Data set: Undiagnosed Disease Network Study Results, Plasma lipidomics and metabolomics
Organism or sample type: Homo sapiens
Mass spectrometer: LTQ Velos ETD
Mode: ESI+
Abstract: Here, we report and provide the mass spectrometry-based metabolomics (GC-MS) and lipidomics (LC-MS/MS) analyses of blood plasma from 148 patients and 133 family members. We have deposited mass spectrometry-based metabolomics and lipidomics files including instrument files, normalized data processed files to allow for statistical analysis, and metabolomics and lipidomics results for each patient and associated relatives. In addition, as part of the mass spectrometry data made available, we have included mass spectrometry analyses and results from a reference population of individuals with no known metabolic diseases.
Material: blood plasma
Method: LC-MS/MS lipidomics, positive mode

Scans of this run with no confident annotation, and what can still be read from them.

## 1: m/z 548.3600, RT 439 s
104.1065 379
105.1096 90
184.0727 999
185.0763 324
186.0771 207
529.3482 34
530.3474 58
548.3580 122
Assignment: A weak lead: LPC 20:3, C28H52NO7P, [M+H]+. What was isolated is the M+2 isotope of that ion.

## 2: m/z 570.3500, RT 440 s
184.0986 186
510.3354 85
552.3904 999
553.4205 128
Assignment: Composition C30H53NO7P+; not identified further. A better scan would help confirm this. Some main peaks are unassigned, so the spectrum may be mixed.

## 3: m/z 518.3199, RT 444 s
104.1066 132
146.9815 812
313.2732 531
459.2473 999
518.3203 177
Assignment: A weak lead: LPC 16:0, C24H50NO7P, [M+Na]+.
Annotated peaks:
  518.3203 precursor
  459.2473 C21H41NaO7P+ (C3H9N lost)
  313.2732 C19H37O3+
  146.9815 C2H5NaO4P+
  104.1066 C5H14NO+

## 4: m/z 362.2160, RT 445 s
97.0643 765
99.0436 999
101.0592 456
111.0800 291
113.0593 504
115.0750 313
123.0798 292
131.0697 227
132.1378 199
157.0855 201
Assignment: Likely formula C17H28O7 ([M+NH4]+, ion C17H32NO7+).
Annotated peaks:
  157.0855 C8H13O3+
  131.0697 C6H11O3+
  123.0798 C8H11O+
  115.0750 C6H11O2+
  113.0593 C6H9O2+
  111.0800 C7H11O+
  101.0592 C5H9O2+
  99.0436 C5H7O2+
  97.0643 C6H9O+

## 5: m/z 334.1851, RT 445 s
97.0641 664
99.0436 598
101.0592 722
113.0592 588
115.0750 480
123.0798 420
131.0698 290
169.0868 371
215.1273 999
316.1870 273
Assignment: Composition C15H28NO7+; not identified further. A better scan would help confirm this.
Annotated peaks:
  215.1273 C11H19O4+ (C4H9NO3 lost)
  131.0698 C6H11O3+
  123.0798 C8H11O+
  115.0750 C6H11O2+
  113.0592 C6H9O2+
  101.0592 C5H9O2+
  99.0436 C5H7O2+
  97.0641 C6H9O+

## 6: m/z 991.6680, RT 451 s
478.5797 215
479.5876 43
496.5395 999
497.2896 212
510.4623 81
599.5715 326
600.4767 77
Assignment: Composition C48H101N2O14P2+; not identified further. A better scan would help confirm this. Some main peaks are unassigned, so the spectrum may be mixed.

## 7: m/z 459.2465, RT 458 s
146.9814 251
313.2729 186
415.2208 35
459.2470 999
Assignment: [M+Na]+ of C21H41O7P; a weak lead is C=COP(=O)(O)OCC(O)COC(=O)CCCCCCCCCCCCCCC or something close to it. Likely class: Glycerophospholipids.
Annotated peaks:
  459.2470 precursor
  415.2208 C19H37NaO6P+ (C2H4O lost)
  313.2729 C19H37O3+ (C2H4NaO4P lost)
  146.9814 C2H5NaO4P+
Possible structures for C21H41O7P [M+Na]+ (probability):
  C=COP(=O)(O)OCC(O)COC(=O)CCCCCCCCCCCCCCC, p=0.25
  CCCCCCCCCCCCCCCC(=O)OCC(O)COP1(=O)OCCO1 (in silico), p=0.10
  not listed, p=0.65

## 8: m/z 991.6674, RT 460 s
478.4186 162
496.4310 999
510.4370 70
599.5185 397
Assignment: Composition C48H101N2O14P2+; not identified further. A better scan would help confirm this.

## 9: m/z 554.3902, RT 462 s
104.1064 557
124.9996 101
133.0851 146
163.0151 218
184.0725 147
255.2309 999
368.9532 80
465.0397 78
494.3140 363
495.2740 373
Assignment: Best ion formula, uncertain: C26H57N3O7P+. A better scan would help confirm this.
Annotated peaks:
  255.2309 C16H31O2+
  184.0725 C5H15NO4P+
  163.0151 C5H8O4P+
  124.9996 C2H6O4P+
  104.1064 C5H14NO+

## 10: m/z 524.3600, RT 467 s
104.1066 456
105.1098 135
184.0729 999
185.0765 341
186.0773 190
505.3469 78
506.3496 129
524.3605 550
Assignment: Composition C26H53NO7P+; not identified further. Likely class: Glycerophospholipids. What was isolated is the M+2 isotope of that ion.

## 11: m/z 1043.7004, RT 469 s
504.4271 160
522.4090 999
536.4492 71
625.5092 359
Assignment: Composition C52H105N2O14P2+; not identified further. A better scan would help confirm this. Some main peaks are unassigned, so the spectrum may be mixed.

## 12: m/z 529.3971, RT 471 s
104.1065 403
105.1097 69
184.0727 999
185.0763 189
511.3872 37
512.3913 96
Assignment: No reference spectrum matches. Ranked ion formulas (unconfirmed): C25H58N2O7P+, score 0.13. Small ions: 104.1065 C5H14NO+. Possible markers: 104.1065 (choline).

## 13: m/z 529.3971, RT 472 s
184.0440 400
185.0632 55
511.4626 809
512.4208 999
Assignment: Best ion formula, uncertain: C32H53N2O4+. A better scan would help confirm this. Some main peaks are unassigned, so the spectrum may be mixed.

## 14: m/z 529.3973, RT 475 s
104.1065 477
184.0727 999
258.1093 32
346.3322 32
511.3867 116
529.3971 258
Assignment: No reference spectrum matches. Ranked ion formulas (unconfirmed): C32H53N2O4+, score 0.82; C25H58N2O7P+, score 0.15. The first would be C32H52N2O4 as [M+H]+. If C32H53N2O4+: peaks explained: 511.3867 C32H51N2O3+, 104.1065 C5H14NO+. Neutral losses: H2O to 511.3867.

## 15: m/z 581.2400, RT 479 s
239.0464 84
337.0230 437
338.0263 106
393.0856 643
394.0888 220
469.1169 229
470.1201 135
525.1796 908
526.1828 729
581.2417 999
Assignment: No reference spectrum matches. No confident formula. Neutral losses: C4H8 to 525.1796.

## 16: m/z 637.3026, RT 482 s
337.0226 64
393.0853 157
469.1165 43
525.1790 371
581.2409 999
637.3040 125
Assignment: Best ion formula, uncertain: C33H51O8P2+. Another ion of the same compound would help confirm this.
Annotated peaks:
  637.3040 precursor
  581.2409 C29H43O8P2+ (C4H8 lost)
  525.1790 C25H35O8P2+ (C8H16 lost)
  469.1165 C21H27O8P2+ (C12H24 lost)
  393.0853 C15H23O8P2+
  337.0226 C11H15O8P2+

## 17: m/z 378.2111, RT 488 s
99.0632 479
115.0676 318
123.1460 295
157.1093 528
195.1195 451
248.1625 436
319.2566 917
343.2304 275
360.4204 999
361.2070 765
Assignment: Best ion formula, uncertain: C17H32NO8+. A better scan would help confirm this. Some main peaks are unassigned, so the spectrum may be mixed.

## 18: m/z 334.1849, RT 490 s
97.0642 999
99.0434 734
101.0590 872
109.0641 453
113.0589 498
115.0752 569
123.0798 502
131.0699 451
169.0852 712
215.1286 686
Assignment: Best ion formula, uncertain: C15H28NO7+. The call may need more than this one scan.
Annotated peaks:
  169.0852 C9H13O3+ (C6H15NO4 lost)
  131.0699 C6H11O3+
  123.0798 C8H11O+
  115.0752 C6H11O2+
  113.0589 C6H9O2+
  109.0641 C7H9O+
  101.0590 C5H9O2+
  99.0434 C5H7O2+
  97.0642 C6H9O+

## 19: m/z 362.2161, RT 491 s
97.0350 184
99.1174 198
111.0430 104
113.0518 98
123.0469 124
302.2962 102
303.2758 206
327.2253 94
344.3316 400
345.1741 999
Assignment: Composition C17H32NO7+; not identified further. A better scan would help confirm this. Some main peaks are unassigned, so the spectrum may be mixed.

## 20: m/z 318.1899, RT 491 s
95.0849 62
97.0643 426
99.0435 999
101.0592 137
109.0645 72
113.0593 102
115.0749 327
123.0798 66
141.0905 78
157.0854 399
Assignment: Likely formula C15H24O6 ([M+NH4]+, ion C15H28NO6+).
Annotated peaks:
  157.0854 C8H13O3+ (C7H15NO3 lost)
  141.0905 C8H13O2+ (C7H15NO4 lost)
  123.0798 C8H11O+ (C7H17NO5 lost)
  115.0749 C6H11O2+
  113.0593 C6H9O2+
  109.0645 C7H9O+
  101.0592 C5H9O2+
  99.0435 C5H7O2+
  97.0643 C6H9O+
  95.0849 C7H11+
Possible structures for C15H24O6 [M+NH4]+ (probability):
  CC=COC1C(C2COC(C)(C)O2)OC2OC(C)(C)OC21, p=0.11
  not listed, p=0.89

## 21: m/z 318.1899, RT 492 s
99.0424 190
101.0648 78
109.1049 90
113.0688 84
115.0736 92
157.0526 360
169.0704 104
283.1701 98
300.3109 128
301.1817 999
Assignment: Composition C15H28NO6+; not identified further. A better scan would help confirm this. Some main peaks are unassigned, so the spectrum may be mixed.

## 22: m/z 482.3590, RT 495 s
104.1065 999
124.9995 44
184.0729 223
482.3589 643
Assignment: Probably LPC O-16:0, C24H52NO6P, as [M+H]+.
Annotated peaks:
  482.3589 precursor
  184.0729 C5H15NO4P+
  124.9995 C2H6O4P+
  104.1065 C5H14NO+

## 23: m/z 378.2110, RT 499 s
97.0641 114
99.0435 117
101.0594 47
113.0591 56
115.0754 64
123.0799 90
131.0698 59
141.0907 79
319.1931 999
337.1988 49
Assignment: Best ion formula, uncertain: C17H32NO8+. A better scan would help confirm this.

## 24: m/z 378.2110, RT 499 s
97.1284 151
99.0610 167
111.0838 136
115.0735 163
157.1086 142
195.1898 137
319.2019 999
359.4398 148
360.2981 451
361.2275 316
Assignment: Best ion formula, uncertain: C17H32NO8+. A better scan would help confirm this.

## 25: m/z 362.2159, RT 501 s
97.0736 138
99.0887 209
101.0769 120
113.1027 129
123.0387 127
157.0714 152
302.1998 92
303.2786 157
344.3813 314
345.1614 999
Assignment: Composition C17H32NO7+; not identified further. A better scan would help confirm this. Some main peaks are unassigned, so the spectrum may be mixed.

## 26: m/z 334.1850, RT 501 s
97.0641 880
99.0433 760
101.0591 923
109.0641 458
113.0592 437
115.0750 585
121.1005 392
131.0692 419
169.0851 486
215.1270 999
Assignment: Best ion formula, uncertain: C15H28NO7+. The call may need more than this one scan.
Annotated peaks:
  215.1270 C11H19O4+ (C4H9NO3 lost)
  169.0851 C9H13O3+ (C6H15NO4 lost)
  131.0692 C6H11O3+
  121.1005 C9H13+
  115.0750 C6H11O2+
  113.0592 C6H9O2+
  109.0641 C7H9O+
  101.0591 C5H9O2+
  99.0433 C5H7O2+
  97.0641 C6H9O+

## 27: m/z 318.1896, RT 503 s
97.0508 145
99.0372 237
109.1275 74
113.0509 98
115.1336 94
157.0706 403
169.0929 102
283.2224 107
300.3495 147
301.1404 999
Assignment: Composition C15H28NO6+; not identified further. A better scan would help confirm this. Some main peaks are unassigned, so the spectrum may be mixed.

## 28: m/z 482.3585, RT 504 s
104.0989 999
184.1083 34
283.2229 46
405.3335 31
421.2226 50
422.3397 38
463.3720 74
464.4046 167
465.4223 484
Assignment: Composition C24H53NO6P+; not identified further. A better scan would help confirm this. Some main peaks are unassigned, so the spectrum may be mixed.

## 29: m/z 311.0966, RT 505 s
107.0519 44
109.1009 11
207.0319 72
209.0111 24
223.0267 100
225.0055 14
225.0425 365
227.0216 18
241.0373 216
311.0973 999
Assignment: Likely siloxane background ion.

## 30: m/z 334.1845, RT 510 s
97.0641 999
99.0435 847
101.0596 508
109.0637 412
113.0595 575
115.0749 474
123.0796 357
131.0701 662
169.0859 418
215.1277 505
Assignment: Best ion formula, uncertain: C15H28NO7+. The call may need more than this one scan.
Annotated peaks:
  215.1277 C11H19O4+ (C4H9NO3 lost)
  169.0859 C9H13O3+ (C6H15NO4 lost)
  131.0701 C6H11O3+
  123.0796 C8H11O+
  115.0749 C6H11O2+
  113.0595 C6H9O2+
  109.0637 C7H9O+
  101.0596 C5H9O2+
  99.0435 C5H7O2+
  97.0641 C6H9O+
